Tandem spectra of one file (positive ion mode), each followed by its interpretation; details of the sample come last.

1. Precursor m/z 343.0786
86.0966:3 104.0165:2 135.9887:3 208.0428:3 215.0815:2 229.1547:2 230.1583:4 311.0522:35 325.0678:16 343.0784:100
Ion C14H19N2O4S2+, likely [M+H]+ of C14H18N2O4S2; structure open. Eluted at 4.6 min.
Peaks:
m/z 86.0966 C5H12N+
m/z 104.0165 C3H6NOS+
m/z 135.9887 C3H6NOS2+
m/z 208.0428 C10H10NO2S+ loss of C4H9NO2S
m/z 215.0815 C12H11N2O2+ loss of C2H8O2S2
m/z 311.0522 C13H15N2O3S2+ loss of CH4O
m/z 325.0678 C14H17N2O3S2+ loss of H2O
m/z 343.0784 C14H19N2O4S2+ (precursor)

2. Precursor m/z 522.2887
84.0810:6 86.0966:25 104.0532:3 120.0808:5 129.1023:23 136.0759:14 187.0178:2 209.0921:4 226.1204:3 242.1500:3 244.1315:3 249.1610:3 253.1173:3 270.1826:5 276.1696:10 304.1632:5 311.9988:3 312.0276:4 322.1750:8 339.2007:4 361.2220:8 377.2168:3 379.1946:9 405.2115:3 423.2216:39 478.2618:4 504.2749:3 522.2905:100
Ion C23H41N5NaO7+, likely [M+Na]+ of C23H41N5O7; structure open. This ion alone may not settle the call. Eluted at 4.5 min.
Peaks:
m/z 84.0810 C5H10N+
m/z 86.0966 C5H12N+
m/z 120.0808 C8H10N+
m/z 129.1023 C6H13N2O+
m/z 136.0759 C8H10NO+
m/z 209.0921 C10H13N2O3+
m/z 226.1204 C13H17NNaO+
m/z 242.1500 C11H20N3O3+
m/z 244.1315 C13H19NNaO2+
m/z 339.2007 C14H28N4NaO4+ loss of C9H13NO3
m/z 379.1946 C16H28N4NaO5+ loss of C7H13NO2
m/z 405.2115 C18H30N4NaO5+ loss of C5H11NO2
m/z 423.2216 C18H32N4NaO6+ loss of C5H9NO
m/z 478.2618 C21H37N5NaO6+ loss of C2H4O
m/z 522.2905 C23H41N5NaO7+ (precursor)

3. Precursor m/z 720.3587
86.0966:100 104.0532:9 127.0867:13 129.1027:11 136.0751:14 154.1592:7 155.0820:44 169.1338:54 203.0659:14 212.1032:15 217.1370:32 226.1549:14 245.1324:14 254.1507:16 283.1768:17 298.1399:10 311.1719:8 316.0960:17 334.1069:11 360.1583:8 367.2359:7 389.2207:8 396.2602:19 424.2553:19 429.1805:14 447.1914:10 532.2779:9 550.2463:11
Ion C33H50N7O11+, likely [M+H]+ of C33H49N7O11; structure open. This scan alone may not settle the call. Eluted at 4.6 min.
Peaks:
m/z 86.0966 C5H12N+
m/z 127.0867 C6H11N2O+
m/z 129.1027 C6H13N2O+
m/z 136.0751 C8H10NO+
m/z 154.1592 C10H20N+
m/z 155.0820 C7H11N2O2+
m/z 169.1338 C9H17N2O+
m/z 203.0659 C7H11N2O5+
m/z 212.1032 C9H14N3O3+
m/z 226.1549 C11H20N3O2+
m/z 245.1324 C19H17+
m/z 254.1507 C12H20N3O3+

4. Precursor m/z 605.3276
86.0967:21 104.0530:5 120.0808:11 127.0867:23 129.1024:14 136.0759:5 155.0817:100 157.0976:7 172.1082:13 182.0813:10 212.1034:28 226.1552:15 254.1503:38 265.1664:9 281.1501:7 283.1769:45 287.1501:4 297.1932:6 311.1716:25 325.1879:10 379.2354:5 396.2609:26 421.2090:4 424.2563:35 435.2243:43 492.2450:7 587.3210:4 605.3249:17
Ion C29H45N6O8+, likely [M+H]+ of C29H44N6O8; structure open. Eluted at 4.7 min.
Peaks:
m/z 86.0967 C5H12N+
m/z 120.0808 C8H10N+
m/z 127.0867 C6H11N2O+
m/z 129.1024 C6H13N2O+
m/z 136.0759 C8H10NO+
m/z 155.0817 C7H11N2O2+
m/z 157.0976 C7H13N2O2+
m/z 172.1082 C7H14N3O2+
m/z 182.0813 C9H12NO3+
m/z 212.1034 C9H14N3O3+
m/z 226.1552 C11H20N3O2+
m/z 254.1503 C12H20N3O3+
m/z 265.1664 C13H21N4O2+
m/z 297.1932 C14H25N4O3+
m/z 325.1879 C15H25N4O4+
m/z 379.2354 C19H31N4O4+
m/z 421.2090 C20H29N4O6+ loss of C9H16N2O2
m/z 424.2563 C20H34N5O5+ loss of C9H11NO3
m/z 435.2243 C21H31N4O6+ loss of C8H14N2O2
m/z 492.2450 C23H34N5O7+ loss of C6H11NO
m/z 587.3210 C29H43N6O7+ loss of H2O
m/z 605.3249 C29H45N6O8+ (precursor)

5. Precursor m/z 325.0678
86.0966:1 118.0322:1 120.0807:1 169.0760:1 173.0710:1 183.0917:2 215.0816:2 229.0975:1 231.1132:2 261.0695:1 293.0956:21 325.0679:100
Ion formula probably C14H17N2O3S2+. This ion alone may not settle the call. Eluted at 4.5 min.
Peaks:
m/z 86.0966 C5H12N+
m/z 118.0322 C4H8NOS+
m/z 120.0807 C8H10N+
m/z 169.0760 C11H9N2+ loss of C3H8O3S2
m/z 173.0710 C10H9N2O+ loss of C4H8O2S2
m/z 183.0917 C12H11N2+ loss of C2H6O3S2
m/z 215.0816 C12H11N2O2+ loss of C2H6OS2
m/z 229.0975 C13H13N2O2+ loss of CH4OS2
m/z 231.1132 C13H15N2O2+ loss of CH2OS2
m/z 261.0695 C13H13N2O2S+ loss of CH4OS
m/z 293.0956 C14H17N2O3S+ loss of S
m/z 325.0679 C14H17N2O3S2+ (precursor)

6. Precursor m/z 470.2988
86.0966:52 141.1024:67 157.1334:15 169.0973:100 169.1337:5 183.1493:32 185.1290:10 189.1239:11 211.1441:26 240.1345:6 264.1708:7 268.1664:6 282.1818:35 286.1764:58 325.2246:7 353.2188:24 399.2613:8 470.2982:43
Ion C22H40N5O6+, likely [M+H]+ of C22H39N5O6; structure open. Eluted at 4.5 min.
Peaks:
m/z 86.0966 C5H12N+
m/z 141.1024 C7H13N2O+
m/z 157.1334 C8H17N2O+
m/z 169.0973 C8H13N2O2+
m/z 169.1337 C9H17N2O+
m/z 183.1493 C10H19N2O+
m/z 185.1290 C9H17N2O2+
m/z 189.1239 C8H17N2O3+
m/z 211.1441 C11H19N2O2+
m/z 240.1345 C11H18N3O3+
m/z 264.1708 C14H22N3O2+
m/z 268.1664 C13H22N3O3+
m/z 282.1818 C14H24N3O3+ loss of C8H16N2O3
m/z 286.1764 C13H24N3O4+ loss of C9H16N2O2
m/z 325.2246 C16H29N4O3+ loss of C6H11NO3
m/z 353.2188 C17H29N4O4+ loss of C5H11NO2
m/z 399.2613 C19H35N4O5+ loss of C3H5NO
m/z 470.2982 C22H40N5O6+ (precursor)

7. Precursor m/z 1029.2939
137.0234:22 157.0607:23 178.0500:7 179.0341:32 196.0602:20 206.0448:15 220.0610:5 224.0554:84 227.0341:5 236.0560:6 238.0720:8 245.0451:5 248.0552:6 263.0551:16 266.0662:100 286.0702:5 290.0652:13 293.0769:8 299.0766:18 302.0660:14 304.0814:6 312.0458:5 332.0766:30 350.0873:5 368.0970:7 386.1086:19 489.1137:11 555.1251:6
[M+NH4]+ of C42H49N3O26; a weak lead is O=C(NC(COC(=O)C(COC(=O)C(CO)NC(=O)c1cccc(O)c1O)NC(=O)c1cc(C2OC(CO)C(O)C(O)C2O)cc(O)c1O)C(=O)O)c1cc(C2OC(CO)C(O)C(O)C2O)cc(O)c1O or something close to it. Eluted at 4.7 min.
Peaks:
m/z 137.0234 C7H5O3+
m/z 157.0607 C6H9N2O3+
m/z 178.0500 C9H8NO3+
m/z 179.0341 C9H7O4+
m/z 196.0602 C9H10NO4+
m/z 206.0448 C10H8NO4+
m/z 220.0610 C11H10NO4+
m/z 224.0554 C10H10NO5+
m/z 227.0341 C13H7O4+
m/z 236.0560 C11H10NO5+
m/z 238.0720 C11H12NO5+
m/z 248.0552 C12H10NO5+
m/z 263.0551 C13H11O6+
m/z 266.0662 C12H12NO6+
m/z 290.0652 C14H12NO6+
m/z 293.0769 C13H13N2O6+
m/z 302.0660 C15H12NO6+
m/z 304.0814 C15H14NO6+
m/z 332.0766 C16H14NO7+
m/z 350.0873 C16H16NO8+
m/z 368.0970 C16H18NO9+
m/z 386.1086 C16H20NO10+
Candidates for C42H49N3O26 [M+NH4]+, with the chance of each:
26% O=C(NC(COC(=O)C(COC(=O)C(CO)NC(=O)c1cccc(O)c1O)NC(=O)c1cc(C2OC(CO)C(O)C(O)C2O)cc(O)c1O)C(=O)O)c1cc(C2OC(CO)C(O)C(O)C2O)cc(O)c1O
5% O=C(NC(COC(=O)C(COC(=O)C(CO)NC(=O)c1cc(C2OC(CO)C(O)C(O)C2O)cc(O)c1O)NC(=O)c1cc(C2OC(CO)C(O)C(O)C2O)cc(O)c1O)C(=O)O)c1cccc(O)c1O
69% other

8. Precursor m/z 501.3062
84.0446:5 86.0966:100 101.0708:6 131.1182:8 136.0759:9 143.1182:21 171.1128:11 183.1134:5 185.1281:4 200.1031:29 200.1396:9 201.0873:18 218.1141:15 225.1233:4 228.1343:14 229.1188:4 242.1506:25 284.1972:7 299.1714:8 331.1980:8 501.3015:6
Ion formula probably C22H41N6O7+. Eluted at 4.4 min.
Peaks:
m/z 84.0446 C4H6NO+
m/z 86.0966 C5H12N+
m/z 101.0708 C4H9N2O+
m/z 131.1182 C6H15N2O+
m/z 136.0759 C8H10NO+
m/z 143.1182 C7H15N2O+
m/z 171.1128 C8H15N2O2+
m/z 183.1134 C9H15N2O2+
m/z 185.1281 C9H17N2O2+
m/z 200.1031 C8H14N3O3+
m/z 200.1396 C9H18N3O2+
m/z 201.0873 C8H13N2O4+
m/z 218.1141 C8H16N3O4+
m/z 225.1233 C11H17N2O3+
m/z 228.1343 C10H18N3O3+
m/z 242.1506 C11H20N3O3+
m/z 284.1972 C14H26N3O3+
m/z 299.1714 C13H23N4O4+
m/z 331.1980 C14H27N4O5+ loss of C8H14N2O2
m/z 501.3015 C22H41N6O7+ (precursor)

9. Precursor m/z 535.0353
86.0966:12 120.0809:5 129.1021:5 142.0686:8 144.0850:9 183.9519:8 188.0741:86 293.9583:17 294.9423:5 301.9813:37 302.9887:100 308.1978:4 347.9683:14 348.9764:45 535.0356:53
Small ions: 120.0809 C8H10N+, 86.0966 C5H12N+. Eluted at 4.4 min.

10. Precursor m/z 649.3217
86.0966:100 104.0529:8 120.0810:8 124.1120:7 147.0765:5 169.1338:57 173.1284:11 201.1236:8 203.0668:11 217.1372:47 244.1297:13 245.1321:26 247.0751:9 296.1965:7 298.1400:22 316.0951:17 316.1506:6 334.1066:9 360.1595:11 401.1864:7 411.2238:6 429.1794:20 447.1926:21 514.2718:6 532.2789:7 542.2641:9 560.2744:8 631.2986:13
Small ions: 169.1338 C9H17N2O+, 147.0765 C5H11N2O3+, 124.1120 C8H14N+, 120.0810 C8H10N+, 86.0966 C5H12N+. Eluted at 4.6 min.

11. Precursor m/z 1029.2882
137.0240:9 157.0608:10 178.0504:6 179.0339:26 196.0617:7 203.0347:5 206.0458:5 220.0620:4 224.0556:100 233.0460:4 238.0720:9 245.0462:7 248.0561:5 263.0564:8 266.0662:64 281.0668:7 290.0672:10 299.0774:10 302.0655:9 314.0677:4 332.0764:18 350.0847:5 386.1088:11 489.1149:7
[M+NH4]+ of C42H49N3O26; a weak lead is O=C(NC(COC(=O)C(COC(=O)C(CO)NC(=O)c1cccc(O)c1O)NC(=O)c1cc(C2OC(CO)C(O)C(O)C2O)cc(O)c1O)C(=O)O)c1cc(C2OC(CO)C(O)C(O)C2O)cc(O)c1O or something close to it. Eluted at 4.8 min.
Peaks:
m/z 137.0240 C7H5O3+
m/z 157.0608 C6H9N2O3+
m/z 178.0504 C9H8NO3+
m/z 179.0339 C9H7O4+
m/z 196.0617 C9H10NO4+
m/z 206.0458 C10H8NO4+
m/z 224.0556 C10H10NO5+
m/z 238.0720 C11H12NO5+
m/z 248.0561 C12H10NO5+
m/z 266.0662 C12H12NO6+
m/z 290.0672 C14H12NO6+
m/z 302.0655 C15H12NO6+
m/z 314.0677 C16H12NO6+
m/z 332.0764 C16H14NO7+
m/z 386.1088 C16H20NO10+
Candidates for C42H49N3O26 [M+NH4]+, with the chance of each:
26% O=C(NC(COC(=O)C(COC(=O)C(CO)NC(=O)c1cccc(O)c1O)NC(=O)c1cc(C2OC(CO)C(O)C(O)C2O)cc(O)c1O)C(=O)O)c1cc(C2OC(CO)C(O)C(O)C2O)cc(O)c1O
5% O=C(NC(COC(=O)C(COC(=O)C(CO)NC(=O)c1cc(C2OC(CO)C(O)C(O)C2O)cc(O)c1O)NC(=O)c1cc(C2OC(CO)C(O)C(O)C2O)cc(O)c1O)C(=O)O)c1cccc(O)c1O
69% other

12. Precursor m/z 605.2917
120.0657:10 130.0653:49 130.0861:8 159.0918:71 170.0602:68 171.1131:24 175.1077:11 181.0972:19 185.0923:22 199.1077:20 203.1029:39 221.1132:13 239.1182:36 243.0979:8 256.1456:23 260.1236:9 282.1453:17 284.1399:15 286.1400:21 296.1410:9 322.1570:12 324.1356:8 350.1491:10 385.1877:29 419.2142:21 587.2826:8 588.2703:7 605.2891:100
Tentative formulas, best first: C27H45N2O13+, score 0.25. Losses from the precursor: H2O to 587.2826. Small ions: 171.1131 C8H15N2O2+, 159.0918 C10H11N2+, 130.0653 C9H8N+, 120.0657 C4H10NO3+. Eluted at 4.4 min.

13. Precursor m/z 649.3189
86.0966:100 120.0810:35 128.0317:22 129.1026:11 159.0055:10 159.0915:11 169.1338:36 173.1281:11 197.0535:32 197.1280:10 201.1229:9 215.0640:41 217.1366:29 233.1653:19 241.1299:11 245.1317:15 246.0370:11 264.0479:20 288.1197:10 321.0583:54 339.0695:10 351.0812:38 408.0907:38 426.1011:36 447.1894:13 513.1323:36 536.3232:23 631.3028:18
Small ions: 169.1338 C9H17N2O+, 159.0915 C10H11N2+, 129.1026 C6H13N2O+, 120.0810 C8H10N+, 86.0966 C5H12N+. Eluted at 4.6 min.

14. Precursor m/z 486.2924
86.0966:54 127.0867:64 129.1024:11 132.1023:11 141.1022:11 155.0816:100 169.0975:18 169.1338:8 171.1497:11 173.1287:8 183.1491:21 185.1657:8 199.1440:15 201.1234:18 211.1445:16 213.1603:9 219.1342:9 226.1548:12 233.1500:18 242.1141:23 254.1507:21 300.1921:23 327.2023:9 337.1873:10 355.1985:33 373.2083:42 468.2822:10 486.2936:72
Ion C22H40N5O7+, likely [M+H]+ of C22H39N5O7; structure open. Eluted at 4.6 min.
Peaks:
m/z 86.0966 C5H12N+
m/z 127.0867 C6H11N2O+
m/z 129.1024 C6H13N2O+
m/z 132.1023 C6H14NO2+
m/z 141.1022 C7H13N2O+
m/z 155.0816 C7H11N2O2+
m/z 169.0975 C8H13N2O2+
m/z 169.1338 C9H17N2O+
m/z 171.1497 C9H19N2O+
m/z 173.1287 C8H17N2O2+
m/z 183.1491 C10H19N2O+
m/z 185.1657 C10H21N2O+
m/z 199.1440 C10H19N2O2+
m/z 201.1234 C9H17N2O3+
m/z 211.1445 C11H19N2O2+
m/z 213.1603 C11H21N2O2+
m/z 219.1342 C9H19N2O4+
m/z 226.1548 C11H20N3O2+
m/z 233.1500 C10H21N2O4+
m/z 242.1141 C10H16N3O4+
m/z 254.1507 C12H20N3O3+
m/z 300.1921 C14H26N3O4+ loss of C8H14N2O3
m/z 327.2023 C15H27N4O4+ loss of C7H13NO3
m/z 337.1873 C16H25N4O4+ loss of C6H15NO3
m/z 355.1985 C16H27N4O5+ loss of C6H13NO2
m/z 373.2083 C16H29N4O6+ loss of C6H11NO
m/z 468.2822 C22H38N5O6+ loss of H2O
m/z 486.2936 C22H40N5O7+ (precursor)

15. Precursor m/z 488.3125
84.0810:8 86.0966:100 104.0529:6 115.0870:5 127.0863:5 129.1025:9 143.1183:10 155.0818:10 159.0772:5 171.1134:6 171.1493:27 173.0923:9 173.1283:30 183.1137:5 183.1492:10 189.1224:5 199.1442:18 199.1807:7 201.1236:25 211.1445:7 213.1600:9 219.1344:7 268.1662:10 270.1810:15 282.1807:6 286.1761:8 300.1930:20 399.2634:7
Tentative formulas, best first: C27H42N3O5+, score 0.26. Small ions: 173.0923 C7H13N2O3+, 155.0818 C7H11N2O2+, 143.1183 C7H15N2O+, 129.1025 C6H13N2O+, 115.0870 C5H11N2O+, 86.0966 C5H12N+, 84.0810 C5H10N+. Eluted at 4.4 min.

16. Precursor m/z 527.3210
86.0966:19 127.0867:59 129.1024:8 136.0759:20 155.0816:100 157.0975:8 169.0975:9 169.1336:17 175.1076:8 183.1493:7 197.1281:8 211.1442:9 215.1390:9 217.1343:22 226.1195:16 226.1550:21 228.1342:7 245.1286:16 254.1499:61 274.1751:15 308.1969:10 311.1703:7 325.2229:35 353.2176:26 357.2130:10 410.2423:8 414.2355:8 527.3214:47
Small ions: 169.0975 C8H13N2O2+, 157.0975 C7H13N2O2+, 136.0759 C8H10NO+, 129.1024 C6H13N2O+, 86.0966 C5H12N+. Eluted at 4.5 min.

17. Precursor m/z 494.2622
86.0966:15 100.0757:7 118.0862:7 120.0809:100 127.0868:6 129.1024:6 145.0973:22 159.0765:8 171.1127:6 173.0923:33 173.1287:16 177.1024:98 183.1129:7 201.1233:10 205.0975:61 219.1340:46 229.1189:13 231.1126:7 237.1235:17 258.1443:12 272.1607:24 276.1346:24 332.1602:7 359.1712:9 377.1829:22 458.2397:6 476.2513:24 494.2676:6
Ion C23H36N5O7+, likely [M+H]+ of C23H35N5O7; structure open. Eluted at 4.5 min.
Peaks:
m/z 86.0966 C5H12N+
m/z 100.0757 C5H10NO+
m/z 118.0862 C5H12NO2+
m/z 120.0809 C8H10N+
m/z 127.0868 C6H11N2O+
m/z 129.1024 C6H13N2O+
m/z 145.0973 C6H13N2O2+
m/z 159.0765 C6H11N2O3+
m/z 171.1127 C8H15N2O2+
m/z 173.0923 C7H13N2O3+
m/z 173.1287 C8H17N2O2+
m/z 177.1024 C10H13N2O+
m/z 183.1129 C9H15N2O2+
m/z 201.1233 C9H17N2O3+
m/z 205.0975 C11H13N2O2+
m/z 219.1340 C9H19N2O4+
m/z 229.1189 C10H17N2O4+
m/z 231.1126 C13H15N2O2+
m/z 237.1235 C12H17N2O3+
m/z 258.1443 C11H20N3O4+
m/z 272.1607 C12H22N3O4+
m/z 276.1346 C14H18N3O3+
m/z 332.1602 C17H22N3O4+ loss of C6H14N2O3
m/z 359.1712 C18H23N4O4+ loss of C5H13NO3
m/z 377.1829 C18H25N4O5+ loss of C5H11NO2
m/z 458.2397 C23H32N5O5+ loss of 2 H2O
m/z 476.2513 C23H34N5O6+ loss of H2O
Candidates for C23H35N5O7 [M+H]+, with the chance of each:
15% CC(NC(=O)C(Cc1ccccc1)NC(=O)CN)C(=O)NC(C(=O)NC(C(=O)O)C(C)C)C(C)O (in silico)
85% other

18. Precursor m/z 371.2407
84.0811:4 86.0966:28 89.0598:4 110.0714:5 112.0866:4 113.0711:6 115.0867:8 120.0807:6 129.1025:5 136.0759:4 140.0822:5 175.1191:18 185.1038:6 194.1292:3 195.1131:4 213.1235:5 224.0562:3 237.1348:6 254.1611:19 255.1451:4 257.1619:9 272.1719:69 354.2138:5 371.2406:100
[M+H]+ of C16H30N6O4; a weak lead is Pro-Arg-Val, CC(C)C(NC(=O)C(CCCN=C(N)N)NC(=O)C1CCCN1)C(=O)O or something close to it. Eluted at 4.4 min.
Peaks:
m/z 84.0811 C5H10N+
m/z 86.0966 C5H12N+
m/z 110.0714 C5H8N3+
m/z 112.0866 C5H10N3+
m/z 113.0711 C5H9N2O+
m/z 115.0867 C5H11N2O+
m/z 120.0807 C8H10N+
m/z 129.1025 C6H13N2O+
m/z 136.0759 C8H10NO+
m/z 140.0822 C6H10N3O+
m/z 175.1191 C6H15N4O2+ loss of C10H16N2O2
m/z 185.1038 C7H13N4O2+ loss of C9H18N2O2
m/z 194.1292 C10H16N3O+ loss of C6H15N3O3
m/z 195.1131 C10H15N2O2+ loss of C6H16N4O2
m/z 213.1235 C10H17N2O3+ loss of C6H14N4O
m/z 237.1348 C11H17N4O2+ loss of C5H14N2O2
m/z 254.1611 C11H20N5O2+ loss of C5H11NO2
m/z 255.1451 C11H19N4O3+ loss of C5H12N2O
m/z 257.1619 C11H21N4O3+ loss of C5H10N2O
m/z 272.1719 C11H22N5O3+ loss of C5H9NO
m/z 354.2138 C16H28N5O4+ loss of NH3
m/z 371.2406 C16H31N6O4+ (precursor)
Candidates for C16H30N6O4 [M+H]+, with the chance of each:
37% Pro-Arg-Val, CC(C)C(NC(=O)C(CCCN=C(N)N)NC(=O)C1CCCN1)C(=O)O
63% other

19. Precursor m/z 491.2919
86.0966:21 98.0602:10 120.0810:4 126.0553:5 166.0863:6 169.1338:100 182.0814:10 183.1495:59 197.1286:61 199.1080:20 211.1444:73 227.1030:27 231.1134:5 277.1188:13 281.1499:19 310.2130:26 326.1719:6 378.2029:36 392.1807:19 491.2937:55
Tentative formulas, best first: C30H39N2O4+, score 0.52; C27H43N2O4S+, score 0.14. The first would be C30H38N2O4 as [M+H]+. Assuming C30H39N2O4+: fragment formulas: 281.1499 C14H21N2O4+, 277.1188 C14H17N2O4+, 231.1134 C13H15N2O2+, 227.1030 C10H15N2O4+, 211.1444 C11H19N2O2+, 199.1080 C9H15N2O3+, 197.1286 C10H17N2O2+, 183.1495 C10H19N2O+, 182.0814 C9H12NO3+, 169.1338 C9H17N2O+, 166.0863 C9H12NO2+, 126.0553 C6H8NO2+, 120.0810 C8H10N+, 98.0602 C5H8NO+, 86.0966 C5H12N+. Eluted at 4.7 min.

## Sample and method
Source: Escherichia coli
Instrument: Q Exactive
Preparation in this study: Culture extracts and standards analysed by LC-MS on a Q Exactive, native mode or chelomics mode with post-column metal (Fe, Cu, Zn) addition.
Material: culture extract
Method: chelomics
Treatment: domoic acid
Strain: Nissle
Project: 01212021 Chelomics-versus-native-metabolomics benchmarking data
